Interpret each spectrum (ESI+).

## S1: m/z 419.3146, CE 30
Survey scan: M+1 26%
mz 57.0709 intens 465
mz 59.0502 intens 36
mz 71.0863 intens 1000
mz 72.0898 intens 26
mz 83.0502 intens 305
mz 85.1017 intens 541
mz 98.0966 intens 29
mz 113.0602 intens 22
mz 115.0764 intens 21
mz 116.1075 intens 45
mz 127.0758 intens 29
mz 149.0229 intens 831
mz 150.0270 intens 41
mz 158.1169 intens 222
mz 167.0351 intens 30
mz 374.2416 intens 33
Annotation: The ion is C26H43O4+. A better scan would help confirm this. It comes off at 12.0 min.
Assigned peaks: 57.0709: C4H9+; 71.0863: C5H11+; 83.0502: C5H7O+; 85.1017: C6H13+; 149.0229: C8H5O3+
Possible structures for C26H42O4 [M+H]+ (probability): Diisononyl phthalate, CC(C)CCCCCCOC(=O)c1ccccc1C(=O)OCCCCCCC(C)C: 0.07; Octyl decyl phthalate, CCCCCCCCCCOC(=O)c1ccccc1C(=O)OCCCCCCCC: 0.03; Maxacalcitol, C=C1C(=CC=C2CCCC3(C)C2CCC3C(C)OCCC(C)(C)O)CC(O)CC1O: 0.03; something else: 0.87

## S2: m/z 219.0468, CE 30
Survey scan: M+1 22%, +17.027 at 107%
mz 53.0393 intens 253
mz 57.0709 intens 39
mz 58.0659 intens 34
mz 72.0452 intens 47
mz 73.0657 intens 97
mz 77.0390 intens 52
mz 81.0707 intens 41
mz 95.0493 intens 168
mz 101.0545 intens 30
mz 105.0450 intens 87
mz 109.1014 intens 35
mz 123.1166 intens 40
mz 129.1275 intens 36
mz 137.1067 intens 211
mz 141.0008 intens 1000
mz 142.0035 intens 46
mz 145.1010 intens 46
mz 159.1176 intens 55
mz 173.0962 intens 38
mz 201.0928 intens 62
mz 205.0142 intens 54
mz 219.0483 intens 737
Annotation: [M+H]+ of C12H10O2S, probably Diphenylsulfone, O=S(=O)(c1ccccc1)c1ccccc1. It comes off at 12.0 min.
Assigned peaks: 53.0393: C4H5+; 77.0390: C6H5+ phenyl; 95.0493: C6H7O+; 141.0008: C6H5O2S+ (piece *S(=O)(=O)c1ccccc1); 219.0483: C12H11O2S+ precursor
Possible structures for C12H10O2S [M+H]+ (probability): Diphenylsulfone, O=S(=O)(c1ccccc1)c1ccccc1: 0.90; something else: 0.10

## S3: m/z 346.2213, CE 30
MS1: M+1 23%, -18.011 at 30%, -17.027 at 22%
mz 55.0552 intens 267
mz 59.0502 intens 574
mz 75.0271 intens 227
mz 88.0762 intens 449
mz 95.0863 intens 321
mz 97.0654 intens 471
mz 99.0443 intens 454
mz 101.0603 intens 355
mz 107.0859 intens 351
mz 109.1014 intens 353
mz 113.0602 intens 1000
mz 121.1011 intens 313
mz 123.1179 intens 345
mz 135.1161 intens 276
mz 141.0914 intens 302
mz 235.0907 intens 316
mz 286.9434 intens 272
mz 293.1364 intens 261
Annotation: Best ion formula, uncertain: C17H32NO6+. It comes off at 11.9 min.
Assigned peaks: 55.0552: C4H7+; 59.0502: C3H7O+; 88.0762: C4H10NO+; 95.0863: C7H11+; 97.0654: C6H9O+; 99.0443: C5H7O2+; 101.0603: C5H9O2+; 107.0859: C8H11+; 109.1014: C8H13+; 113.0602: C6H9O2+; 121.1011: C9H13+; 123.1179: C9H15+; 141.0914: C8H13O2+

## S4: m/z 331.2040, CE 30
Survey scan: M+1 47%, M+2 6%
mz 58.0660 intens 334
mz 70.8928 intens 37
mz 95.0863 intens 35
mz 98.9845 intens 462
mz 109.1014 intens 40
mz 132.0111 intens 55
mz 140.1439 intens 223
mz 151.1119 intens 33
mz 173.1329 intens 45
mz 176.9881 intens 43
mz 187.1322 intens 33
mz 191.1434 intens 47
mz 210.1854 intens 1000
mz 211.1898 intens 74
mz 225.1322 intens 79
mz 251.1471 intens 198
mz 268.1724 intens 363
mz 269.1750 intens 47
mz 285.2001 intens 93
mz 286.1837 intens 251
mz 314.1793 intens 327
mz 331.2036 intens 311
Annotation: Neutral losses: NH3 to 314.1793, CH3NO to 286.1837. By mass alone: 140.1439 C9H18N+. It comes off at 12.0 min.

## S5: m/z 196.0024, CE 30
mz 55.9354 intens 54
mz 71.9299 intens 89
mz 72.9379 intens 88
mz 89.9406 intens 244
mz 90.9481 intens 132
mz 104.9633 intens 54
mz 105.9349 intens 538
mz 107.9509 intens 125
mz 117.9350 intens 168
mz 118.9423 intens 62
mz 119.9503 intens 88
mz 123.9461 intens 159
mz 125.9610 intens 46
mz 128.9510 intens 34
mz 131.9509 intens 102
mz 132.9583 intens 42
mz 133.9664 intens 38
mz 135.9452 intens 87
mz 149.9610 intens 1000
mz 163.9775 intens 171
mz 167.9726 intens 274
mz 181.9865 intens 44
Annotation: Reads as inorganic or metal-containing ion. It comes off at 12.0 min.

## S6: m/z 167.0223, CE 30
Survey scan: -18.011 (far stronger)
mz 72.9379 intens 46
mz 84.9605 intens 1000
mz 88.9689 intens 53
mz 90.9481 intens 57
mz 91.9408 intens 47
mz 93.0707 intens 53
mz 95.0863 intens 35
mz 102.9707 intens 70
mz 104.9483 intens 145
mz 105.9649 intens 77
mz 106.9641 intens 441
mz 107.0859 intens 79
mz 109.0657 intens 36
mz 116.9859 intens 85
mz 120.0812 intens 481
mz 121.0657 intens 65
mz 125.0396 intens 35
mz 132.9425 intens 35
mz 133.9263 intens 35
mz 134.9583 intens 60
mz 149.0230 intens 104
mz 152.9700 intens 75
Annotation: Reads as inorganic or metal-containing ion. It comes off at 12.0 min.

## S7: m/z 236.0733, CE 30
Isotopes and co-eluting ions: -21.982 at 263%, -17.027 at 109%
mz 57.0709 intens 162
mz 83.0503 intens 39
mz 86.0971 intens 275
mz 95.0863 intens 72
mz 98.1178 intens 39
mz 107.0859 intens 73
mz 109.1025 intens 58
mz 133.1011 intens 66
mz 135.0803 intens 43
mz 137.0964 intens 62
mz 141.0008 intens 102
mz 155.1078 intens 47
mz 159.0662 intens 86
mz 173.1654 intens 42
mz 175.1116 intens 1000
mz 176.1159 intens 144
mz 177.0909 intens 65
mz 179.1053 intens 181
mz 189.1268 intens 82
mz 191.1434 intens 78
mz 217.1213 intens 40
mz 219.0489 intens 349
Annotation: The ion is C12H14NO2S+. Another ion of the same compound would help confirm this. It comes off at 12.0 min.

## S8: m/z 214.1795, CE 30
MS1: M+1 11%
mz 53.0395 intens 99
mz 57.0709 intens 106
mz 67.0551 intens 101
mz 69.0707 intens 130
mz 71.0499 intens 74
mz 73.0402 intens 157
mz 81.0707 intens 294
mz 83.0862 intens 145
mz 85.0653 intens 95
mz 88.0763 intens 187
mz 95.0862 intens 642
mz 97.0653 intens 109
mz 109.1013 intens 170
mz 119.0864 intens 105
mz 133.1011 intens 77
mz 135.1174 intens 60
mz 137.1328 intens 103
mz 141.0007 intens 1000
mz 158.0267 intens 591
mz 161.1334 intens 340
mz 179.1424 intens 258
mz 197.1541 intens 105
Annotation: Ion C12H24NO2+, likely [M+NH4]+ of C12H20O2; structure open. It comes off at 12.0 min.
Assigned peaks: 53.0395: C4H5+; 57.0709: C4H9+; 67.0551: C5H7+; 69.0707: C5H9+; 71.0499: C4H7O+; 81.0707: C6H9+; 83.0862: C6H11+; 85.0653: C5H9O+; 95.0862: C7H11+; 97.0653: C6H9O+; 109.1013: C8H13+; 119.0864: C9H11+ loss of C3H13NO2; 133.1011: C10H13+ loss of C2H11NO2; 135.1174: C10H15+ loss of C2H9NO2; 137.1328: C10H17+ loss of C2H7NO2; 161.1334: C12H17+ loss of 2 H2O + NH3; 197.1541: C12H21O2+ loss of NH3

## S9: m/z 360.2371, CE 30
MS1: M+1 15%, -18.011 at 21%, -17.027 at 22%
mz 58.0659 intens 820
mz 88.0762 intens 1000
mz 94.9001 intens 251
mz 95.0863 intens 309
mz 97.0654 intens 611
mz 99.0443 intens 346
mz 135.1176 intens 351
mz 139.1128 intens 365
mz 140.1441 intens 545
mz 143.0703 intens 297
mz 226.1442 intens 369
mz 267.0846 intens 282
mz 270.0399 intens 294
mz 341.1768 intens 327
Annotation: Best ion formula, uncertain: C18H34NO6+. A better scan would help confirm this. It comes off at 12.0 min.
Assigned peaks: 58.0659: C3H8N+; 88.0762: C4H10NO+; 95.0863: C7H11+; 97.0654: C6H9O+; 99.0443: C5H7O2+; 135.1176: C10H15+; 139.1128: C9H15O+; 140.1441: C9H18N+; 143.0703: C7H11O3+; 226.1442: C12H20NO3+

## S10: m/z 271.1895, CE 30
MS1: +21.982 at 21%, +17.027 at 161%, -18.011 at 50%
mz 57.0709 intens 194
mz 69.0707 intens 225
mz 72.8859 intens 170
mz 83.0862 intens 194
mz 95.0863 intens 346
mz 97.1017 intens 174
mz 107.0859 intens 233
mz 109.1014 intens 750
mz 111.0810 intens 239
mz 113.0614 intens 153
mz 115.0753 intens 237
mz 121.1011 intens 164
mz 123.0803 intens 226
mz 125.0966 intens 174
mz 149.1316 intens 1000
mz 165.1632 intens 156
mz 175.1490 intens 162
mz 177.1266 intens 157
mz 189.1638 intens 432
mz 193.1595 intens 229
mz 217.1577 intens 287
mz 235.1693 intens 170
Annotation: Ion C15H27O4+, likely [M+H]+ of C15H26O4; structure open. It comes off at 11.9 min.
Assigned peaks: 57.0709: C4H9+; 69.0707: C5H9+; 83.0862: C6H11+; 95.0863: C7H11+; 97.1017: C7H13+; 107.0859: C8H11+; 109.1014: C8H13+; 111.0810: C7H11O+; 115.0753: C6H11O2+; 121.1011: C9H13+; 123.0803: C8H11O+; 125.0966: C8H13O+; 175.1490: C13H19+ loss of C2H8O4; 189.1638: C14H21+ loss of CH6O4; 193.1595: C13H21O+ loss of C2H6O3; 235.1693: C15H23O2+ loss of 2 H2O

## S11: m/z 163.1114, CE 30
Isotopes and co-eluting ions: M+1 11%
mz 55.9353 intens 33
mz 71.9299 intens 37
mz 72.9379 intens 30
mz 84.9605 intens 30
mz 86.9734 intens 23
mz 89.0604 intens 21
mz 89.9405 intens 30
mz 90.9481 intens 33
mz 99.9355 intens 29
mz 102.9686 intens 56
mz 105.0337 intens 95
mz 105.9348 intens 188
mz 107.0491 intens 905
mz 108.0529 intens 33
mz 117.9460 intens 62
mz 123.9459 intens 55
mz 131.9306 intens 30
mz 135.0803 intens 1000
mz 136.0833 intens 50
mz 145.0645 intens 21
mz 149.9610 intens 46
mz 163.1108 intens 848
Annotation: Reads as inorganic or metal-containing ion. A better scan would help confirm this. It comes off at 12.0 min.

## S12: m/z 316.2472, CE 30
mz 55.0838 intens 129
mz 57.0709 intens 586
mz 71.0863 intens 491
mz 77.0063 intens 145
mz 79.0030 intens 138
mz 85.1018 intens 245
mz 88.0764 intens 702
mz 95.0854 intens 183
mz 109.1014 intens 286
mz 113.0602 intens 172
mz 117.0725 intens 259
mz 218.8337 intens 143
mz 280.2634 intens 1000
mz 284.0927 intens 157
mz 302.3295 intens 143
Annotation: The ion is C17H34NO4+. It comes off at 12.0 min.
Assigned peaks: 57.0709: C4H9+; 71.0863: C5H11+; 79.0030: CH3O4+; 85.1018: C6H13+; 88.0764: C4H10NO+; 95.0854: C7H11+; 109.1014: C8H13+; 113.0602: C6H9O2+

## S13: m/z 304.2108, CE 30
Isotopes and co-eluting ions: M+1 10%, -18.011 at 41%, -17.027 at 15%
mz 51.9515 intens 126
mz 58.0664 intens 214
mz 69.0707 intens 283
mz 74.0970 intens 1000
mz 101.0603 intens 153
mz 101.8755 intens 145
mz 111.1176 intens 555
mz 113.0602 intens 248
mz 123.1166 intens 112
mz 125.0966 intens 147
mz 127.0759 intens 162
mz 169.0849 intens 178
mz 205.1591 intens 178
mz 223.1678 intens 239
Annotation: Best ion formula, uncertain: C15H30NO5+. A better scan would help confirm this. It comes off at 11.9 min.
Assigned peaks: 69.0707: C5H9+; 74.0970: C4H12N+; 101.0603: C5H9O2+; 111.1176: C8H15+; 113.0602: C6H9O2+; 123.1166: C9H15+; 125.0966: C8H13O+; 127.0759: C7H11O2+; 205.1591: C14H21O+ loss of CH9NO4

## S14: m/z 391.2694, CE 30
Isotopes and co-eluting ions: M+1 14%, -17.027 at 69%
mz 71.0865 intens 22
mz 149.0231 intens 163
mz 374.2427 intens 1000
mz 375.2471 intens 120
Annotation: Best ion formula, uncertain: C21H35N4O3+. Another ion of the same compound would help confirm this. It comes off at 11.9 min.

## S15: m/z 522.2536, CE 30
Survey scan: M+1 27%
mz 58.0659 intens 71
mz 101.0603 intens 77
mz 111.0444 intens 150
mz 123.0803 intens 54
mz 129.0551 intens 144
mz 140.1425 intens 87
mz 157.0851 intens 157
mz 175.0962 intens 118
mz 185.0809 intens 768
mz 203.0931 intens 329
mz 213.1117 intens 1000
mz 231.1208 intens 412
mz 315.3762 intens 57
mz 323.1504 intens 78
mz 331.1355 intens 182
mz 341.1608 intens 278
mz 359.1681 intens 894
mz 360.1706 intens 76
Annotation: By mass alone: 129.0551 C6H9O3+, 111.0444 C6H7O2+, 101.0603 C5H9O2+, 58.0659 C3H8N+. It comes off at 12.0 min.

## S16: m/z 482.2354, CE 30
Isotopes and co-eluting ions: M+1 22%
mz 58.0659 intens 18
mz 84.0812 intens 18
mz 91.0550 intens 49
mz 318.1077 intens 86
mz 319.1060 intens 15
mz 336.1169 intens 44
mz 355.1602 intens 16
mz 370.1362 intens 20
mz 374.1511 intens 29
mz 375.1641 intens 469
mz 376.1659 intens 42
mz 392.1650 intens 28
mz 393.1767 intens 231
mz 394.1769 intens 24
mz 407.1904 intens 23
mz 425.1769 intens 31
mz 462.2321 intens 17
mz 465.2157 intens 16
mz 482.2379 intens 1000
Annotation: Best ion formula, uncertain: C26H30F2N5O2+. It comes off at 12.0 min.
Assigned peaks: 370.1362: C20H18F2N3O2+; 393.1767: C22H21F2N5+•; 407.1904: C23H24FN4O2+ loss of C3H6FN; 482.2379: C26H30F2N5O2+ precursor
Possible structures for C26H29F2N5O2 [M+H]+ (probability): CC1CN(c2c(F)c(N)c3c(=O)c(C(=O)NCc4ccccc4)cn(C4CC4)c3c2F)CC(C)N1 (in silico): 0.16; something else: 0.84

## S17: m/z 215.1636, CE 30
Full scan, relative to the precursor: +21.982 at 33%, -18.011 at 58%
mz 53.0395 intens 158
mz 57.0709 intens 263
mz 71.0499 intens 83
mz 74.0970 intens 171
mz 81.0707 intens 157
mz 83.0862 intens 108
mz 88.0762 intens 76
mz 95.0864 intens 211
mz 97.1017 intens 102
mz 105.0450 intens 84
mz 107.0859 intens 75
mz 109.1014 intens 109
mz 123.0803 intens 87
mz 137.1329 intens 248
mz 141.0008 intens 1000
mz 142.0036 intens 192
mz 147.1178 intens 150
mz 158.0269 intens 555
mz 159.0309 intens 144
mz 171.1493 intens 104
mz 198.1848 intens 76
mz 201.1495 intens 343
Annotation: Ion C12H23O3+, likely [M+H]+ of C12H22O3; structure open. Much of the strong signal is not assigned to this ion. It comes off at 11.9 min.

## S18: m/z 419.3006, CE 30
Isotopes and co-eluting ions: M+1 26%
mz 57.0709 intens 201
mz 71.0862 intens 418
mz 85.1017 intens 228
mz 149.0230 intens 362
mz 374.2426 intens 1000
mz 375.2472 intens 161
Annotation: By mass alone: 85.1017 C6H13+, 71.0862 C5H11+. It comes off at 11.9 min.

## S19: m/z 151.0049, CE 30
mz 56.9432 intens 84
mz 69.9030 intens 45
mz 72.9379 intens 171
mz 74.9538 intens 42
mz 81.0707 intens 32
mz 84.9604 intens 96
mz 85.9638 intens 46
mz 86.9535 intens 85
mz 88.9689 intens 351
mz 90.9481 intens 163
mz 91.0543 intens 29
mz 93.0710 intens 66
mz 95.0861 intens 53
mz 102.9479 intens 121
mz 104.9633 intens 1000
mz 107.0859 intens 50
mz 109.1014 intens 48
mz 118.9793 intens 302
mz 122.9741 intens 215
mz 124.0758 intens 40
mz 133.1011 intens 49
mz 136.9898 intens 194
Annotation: Reads as inorganic or metal-containing ion. It comes off at 12.0 min.

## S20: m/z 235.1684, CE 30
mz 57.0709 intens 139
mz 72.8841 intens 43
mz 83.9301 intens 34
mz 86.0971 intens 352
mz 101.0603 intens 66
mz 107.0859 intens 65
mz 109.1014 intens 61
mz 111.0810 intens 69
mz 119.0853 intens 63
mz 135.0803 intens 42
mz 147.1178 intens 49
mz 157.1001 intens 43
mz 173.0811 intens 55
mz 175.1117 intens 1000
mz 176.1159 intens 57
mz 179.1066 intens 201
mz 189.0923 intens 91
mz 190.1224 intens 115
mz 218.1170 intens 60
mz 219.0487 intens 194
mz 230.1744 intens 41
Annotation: Neutral losses: C4H8 to 179.1066. By mass alone: 119.0853 C9H11+, 111.0810 C7H11O+, 109.1014 C8H13+, 107.0859 C8H11+, 101.0603 C5H9O2+, 86.0971 C5H12N+. Possible markers: 86.0971 (leucine or isoleucine immonium). It comes off at 12.0 min.

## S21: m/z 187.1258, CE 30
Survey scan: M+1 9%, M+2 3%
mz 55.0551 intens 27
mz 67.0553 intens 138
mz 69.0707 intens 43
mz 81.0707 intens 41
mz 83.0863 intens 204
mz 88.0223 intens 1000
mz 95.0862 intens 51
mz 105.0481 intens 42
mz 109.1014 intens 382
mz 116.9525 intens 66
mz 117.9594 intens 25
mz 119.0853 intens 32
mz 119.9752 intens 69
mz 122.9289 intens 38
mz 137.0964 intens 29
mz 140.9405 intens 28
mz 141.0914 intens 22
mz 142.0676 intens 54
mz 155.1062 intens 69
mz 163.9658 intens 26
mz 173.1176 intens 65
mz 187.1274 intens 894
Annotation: Tentatively 3-cyclohexyl-1,1-dimethylthiourea, CN(C)C(=S)NC1CCCCC1 (C9H18N2S, [M+H]+). It comes off at 11.9 min.
Assigned peaks: 67.0553: C5H7+; 69.0707: C5H9+; 81.0707: C6H9+; 83.0863: C6H11+; 88.0223: C3H6NS+ loss of C6H13N; 95.0862: C7H11+ loss of C2H8N2S; 105.0481: C3H9N2S+ loss of C6H10; 109.1014: C8H13+ loss of CH6N2S; 187.1274: C9H19N2S+ precursor
Possible structures for C9H18N2S [M+H]+ (probability): 3-cyclohexyl-1,1-dimethylthiourea, CN(C)C(=S)NC1CCCCC1: 0.59; something else: 0.41

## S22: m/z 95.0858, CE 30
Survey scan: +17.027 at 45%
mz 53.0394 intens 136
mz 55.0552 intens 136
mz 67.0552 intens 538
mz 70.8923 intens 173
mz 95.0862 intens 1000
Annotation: The ion is C7H11+. A better scan would help confirm this. It comes off at 12.0 min.
Assigned peaks: 53.0394: C4H5+ loss of C3H6; 55.0552: C4H7+ loss of C3H4; 67.0552: C5H7+ loss of C2H4; 95.0862: C7H11+ precursor
Possible structures for C7H12O [M+H-H2O]+ (probability): 2E,4Z-Heptadien-1-ol, CCC=CC=CCO: 0.11; something else: 0.89

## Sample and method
Species: Homo sapiens
MS platform: Agilent 6545 QTOF
Genotype: KDM2B knockdown (shKDM2B)
Extract: 80% methanol
Material: breast cancer cells
Strain: MDA-MB-231
Sample: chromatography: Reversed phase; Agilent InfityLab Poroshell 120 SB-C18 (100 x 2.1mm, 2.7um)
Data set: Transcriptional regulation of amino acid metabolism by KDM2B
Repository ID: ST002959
